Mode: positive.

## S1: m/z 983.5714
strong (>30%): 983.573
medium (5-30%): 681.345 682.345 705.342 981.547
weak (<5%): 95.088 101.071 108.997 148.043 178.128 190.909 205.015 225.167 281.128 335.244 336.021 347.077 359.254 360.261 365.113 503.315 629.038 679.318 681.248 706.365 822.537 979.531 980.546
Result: Small ions: 101.071 C4H9N2O+. Eluted at 496 s.

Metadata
Study organism: Coral
Mass spectrometer: Q Exactive
Study: Coral Organelles
Tags: Coral, non-targted metabolomics
